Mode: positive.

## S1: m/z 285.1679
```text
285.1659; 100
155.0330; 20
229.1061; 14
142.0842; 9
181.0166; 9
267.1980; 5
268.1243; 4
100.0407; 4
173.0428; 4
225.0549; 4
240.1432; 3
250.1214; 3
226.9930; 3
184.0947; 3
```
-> Precursor loses C4H8 to 229.1061. No formula scored well. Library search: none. tR 4.0 min.

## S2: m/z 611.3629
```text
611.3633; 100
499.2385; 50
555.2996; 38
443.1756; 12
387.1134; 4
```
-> Best ion formula, uncertain: C40H52O3P+. Likely class: Benzene and substituted derivatives. (p = 0.66). tR 6.0 min.
Ranked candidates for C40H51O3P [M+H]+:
10% CC(C)(C)c1ccc(OP(Oc2ccc(-c3ccccc3)cc2)Oc2ccc(C(C)(C)C)cc2C(C)(C)C)c(C(C)(C)C)c1 (in silico)
90% none of these
Peak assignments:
387.1134 C24H20O3P+
443.1756 C28H28O3P+
499.2385 C32H36O3P+
555.2996 C36H44O3P+
611.3633 C40H52O3P+ precursor

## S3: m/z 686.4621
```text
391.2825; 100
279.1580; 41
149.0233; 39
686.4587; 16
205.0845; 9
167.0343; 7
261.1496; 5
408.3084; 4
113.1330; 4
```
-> Formula candidates: C40H64NO8+ 0.79. The first would be C40H63NO8 as [M+H]+. Assuming C40H64NO8+: assigned ions: 391.2825 C24H39O4+, 279.1580 C16H23O4+, 261.1496 C16H21O3+, 167.0343 C8H7O4+, 149.0233 C8H5O3+. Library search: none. tR 5.6 min.

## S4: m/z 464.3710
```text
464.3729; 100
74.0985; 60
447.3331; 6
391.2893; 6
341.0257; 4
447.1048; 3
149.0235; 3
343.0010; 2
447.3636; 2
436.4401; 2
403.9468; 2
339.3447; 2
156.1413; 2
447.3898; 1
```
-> Best ion formula, uncertain: C28H50NO4+. A better scan would help confirm this. tR 6.6 min.

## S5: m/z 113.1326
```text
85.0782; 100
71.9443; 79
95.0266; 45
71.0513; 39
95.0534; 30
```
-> Best ion formula, uncertain: C8H17+. tR 3.4 min.

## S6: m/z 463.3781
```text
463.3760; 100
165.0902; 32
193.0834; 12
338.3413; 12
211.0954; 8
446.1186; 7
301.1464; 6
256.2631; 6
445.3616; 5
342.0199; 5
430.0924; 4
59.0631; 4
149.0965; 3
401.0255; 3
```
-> Fragments with one fitting formula: 149.0965 C10H13O+. No formula scored well. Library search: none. tR 5.4 min.

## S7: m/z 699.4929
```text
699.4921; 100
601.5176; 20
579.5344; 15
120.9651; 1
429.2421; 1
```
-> Likely formula C37H73O8P ([M+Na]+, ion C37H73NaO8P+). (p = 0.80). tR 6.8 min.
Peak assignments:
579.5344 C35H72NaO4+
601.5176 C37H70NaO4+
699.4921 C37H73NaO8P+ precursor

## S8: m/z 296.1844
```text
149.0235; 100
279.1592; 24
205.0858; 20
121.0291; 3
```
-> Likely Dibutyl phthalate, CCCCOC(=O)c1ccccc1C(=O)OCCCC or a close isomer (C16H22O4, [M+NH4]+). (p = 0.90). tR 4.8 min.
Ranked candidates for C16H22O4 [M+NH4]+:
45% Dibutyl phthalate, CCCCOC(=O)c1ccccc1C(=O)OCCCC
3% Diisobutyl phthalate, CC(C)COC(=O)c1ccccc1C(=O)OCC(C)C
52% none of these
Peak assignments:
149.0235 C8H5O3+
279.1592 C16H23O4+

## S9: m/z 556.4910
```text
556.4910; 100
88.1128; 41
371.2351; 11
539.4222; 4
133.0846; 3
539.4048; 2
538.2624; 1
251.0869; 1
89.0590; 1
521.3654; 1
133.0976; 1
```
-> Fragments with one fitting formula: 88.1128 C5H14N+. Formula candidates: C33H66NO5+ 0.27. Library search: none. tR 5.8 min.

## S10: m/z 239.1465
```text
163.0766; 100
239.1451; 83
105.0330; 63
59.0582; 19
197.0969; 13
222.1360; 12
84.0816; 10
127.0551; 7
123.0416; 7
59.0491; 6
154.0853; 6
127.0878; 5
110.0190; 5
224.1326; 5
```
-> Fragments with one fitting formula: 59.0491 C3H7O+. No formula scored well. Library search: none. tR 4.5 min.

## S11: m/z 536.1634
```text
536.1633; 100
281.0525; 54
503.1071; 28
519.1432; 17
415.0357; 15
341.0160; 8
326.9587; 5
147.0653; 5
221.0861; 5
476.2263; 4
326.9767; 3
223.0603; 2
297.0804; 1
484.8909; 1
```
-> Reads as siloxane background ion. (p = 0.95). tR 6.9 min.

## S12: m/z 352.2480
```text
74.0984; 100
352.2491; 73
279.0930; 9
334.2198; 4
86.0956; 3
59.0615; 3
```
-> Best ion formula, uncertain: C20H34NO4+. A better scan would help confirm this. tR 6.7 min.

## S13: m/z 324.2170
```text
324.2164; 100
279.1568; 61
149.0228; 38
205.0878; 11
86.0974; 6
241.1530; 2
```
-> Best ion formula, uncertain: C18H30NO4+. This spectrum alone may not be enough to confirm it. tR 7.1 min.

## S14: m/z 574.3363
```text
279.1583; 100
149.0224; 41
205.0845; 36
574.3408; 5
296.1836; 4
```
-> Likely Dibutyl phthalate, CCCCOC(=O)c1ccccc1C(=O)OCCCC or a close isomer (C16H22O4, [2M+NH4]+). This ion alone may not settle the call. (p = 0.83). tR 3.2 min.
Peak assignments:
149.0224 C8H5O3+
279.1583 C16H23O4+
574.3408 C32H48NO8+ precursor

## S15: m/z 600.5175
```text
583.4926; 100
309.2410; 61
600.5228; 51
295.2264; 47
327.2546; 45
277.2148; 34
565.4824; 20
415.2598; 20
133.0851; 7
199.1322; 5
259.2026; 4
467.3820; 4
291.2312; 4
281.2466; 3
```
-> Best ion formula, uncertain: C35H70NO6+. (p = 0.74). tR 6.1 min.
Peak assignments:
199.1322 C11H19O3+
277.2148 C18H29O2+
295.2264 C18H31O3+
309.2410 C19H33O3+
565.4824 C35H65O5+
583.4926 C35H67O6+
600.5228 C35H70NO6+ precursor

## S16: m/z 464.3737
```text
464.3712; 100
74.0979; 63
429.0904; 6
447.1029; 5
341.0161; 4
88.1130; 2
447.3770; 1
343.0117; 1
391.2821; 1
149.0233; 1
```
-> Best ion formula, uncertain: C28H50NO4+. A better scan would help confirm this. tR 3.6 min.

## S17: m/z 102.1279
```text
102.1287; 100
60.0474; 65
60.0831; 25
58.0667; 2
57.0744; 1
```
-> Best ion formula, uncertain: C6H16N+. tR 7.1 min.

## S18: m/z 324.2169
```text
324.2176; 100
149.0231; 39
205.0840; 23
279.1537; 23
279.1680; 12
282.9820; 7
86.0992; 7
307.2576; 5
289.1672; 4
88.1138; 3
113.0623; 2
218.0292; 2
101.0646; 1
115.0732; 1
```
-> Best ion formula, uncertain: C18H30NO4+. This spectrum alone may not be enough to confirm it. tR 6.0 min.

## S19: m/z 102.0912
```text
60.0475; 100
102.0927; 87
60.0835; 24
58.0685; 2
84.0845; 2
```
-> Best ion formula, uncertain: C5H12NO+. tR 6.6 min.

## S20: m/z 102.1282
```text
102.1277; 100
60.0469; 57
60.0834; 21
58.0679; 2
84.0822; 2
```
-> Best ion formula, uncertain: C6H16N+. tR 4.0 min.

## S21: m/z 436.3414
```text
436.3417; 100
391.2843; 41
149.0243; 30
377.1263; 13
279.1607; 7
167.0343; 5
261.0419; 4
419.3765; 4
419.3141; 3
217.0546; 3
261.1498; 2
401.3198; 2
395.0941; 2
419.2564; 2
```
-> Composition C26H46NO4+; not identified further. A better scan would help confirm this. tR 3.8 min.

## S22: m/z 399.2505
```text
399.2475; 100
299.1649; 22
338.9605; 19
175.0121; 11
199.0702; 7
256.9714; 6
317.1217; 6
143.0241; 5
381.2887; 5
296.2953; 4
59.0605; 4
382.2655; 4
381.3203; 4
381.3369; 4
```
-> Fragments with one fitting formula: 59.0605 C2H7N2+. No formula scored well. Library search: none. tR 3.2 min.

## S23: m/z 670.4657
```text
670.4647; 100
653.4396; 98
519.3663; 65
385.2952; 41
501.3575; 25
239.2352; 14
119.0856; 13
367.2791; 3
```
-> Best ion formula, uncertain: C40H64NO7+. (p = 0.62). tR 5.1 min.
Peak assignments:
119.0856 C9H11+
385.2952 C22H41O5+
501.3575 C31H49O5+
519.3663 C31H51O6+
653.4396 C40H61O7+
670.4647 C40H64NO7+ precursor

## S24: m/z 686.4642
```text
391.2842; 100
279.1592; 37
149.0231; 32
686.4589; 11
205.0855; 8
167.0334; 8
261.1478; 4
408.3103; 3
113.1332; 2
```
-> Formula candidates: C40H64NO8+ 0.35. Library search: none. tR 4.0 min.

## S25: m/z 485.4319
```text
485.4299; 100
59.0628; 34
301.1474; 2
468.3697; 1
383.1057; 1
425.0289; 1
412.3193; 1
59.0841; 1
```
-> Composition C28H57N2O4+; not identified further. This ion alone may not settle the call. tR 5.5 min.

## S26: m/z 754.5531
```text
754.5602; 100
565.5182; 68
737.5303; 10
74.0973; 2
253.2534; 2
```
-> Formula candidates: C41H76N3O9+ 0.30. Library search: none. tR 6.1 min.

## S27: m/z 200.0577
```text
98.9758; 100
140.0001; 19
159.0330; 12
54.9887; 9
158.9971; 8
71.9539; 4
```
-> Probably not a sample metabolite as such: calcium adduct ion, CaC7H14NO3+. (p = 0.58). tR 6.6 min.

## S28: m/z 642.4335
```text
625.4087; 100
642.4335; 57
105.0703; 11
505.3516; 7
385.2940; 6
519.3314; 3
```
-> Best ion formula, uncertain: C38H60NO7+. (p = 0.51). tR 4.9 min.
Ranked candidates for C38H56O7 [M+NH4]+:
10% CCCCCCCCCCCCCCCC(=O)OCC(O)C1OC(c2ccc(C)cc2)OC2COC(c3ccc(C)cc3)OC21 (in silico)
90% none of these
Peak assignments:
105.0703 C8H9+
385.2940 C22H41O5+
505.3516 C30H49O6+
625.4087 C38H57O7+
642.4335 C38H60NO7+ precursor

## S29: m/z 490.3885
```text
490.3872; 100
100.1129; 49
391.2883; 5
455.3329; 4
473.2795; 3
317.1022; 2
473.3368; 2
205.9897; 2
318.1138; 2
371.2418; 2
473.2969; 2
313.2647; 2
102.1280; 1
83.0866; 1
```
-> Best ion formula, uncertain: C30H52NO4+. A better scan would help confirm this. (p = 0.73). tR 3.4 min.
Peak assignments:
100.1129 C6H14N+
490.3872 C30H52NO4+ precursor

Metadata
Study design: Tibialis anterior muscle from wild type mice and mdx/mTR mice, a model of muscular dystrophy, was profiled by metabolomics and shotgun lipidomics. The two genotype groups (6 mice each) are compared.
Sample metadata: material: lipid standards; run type: standard; method: positive mode
Project: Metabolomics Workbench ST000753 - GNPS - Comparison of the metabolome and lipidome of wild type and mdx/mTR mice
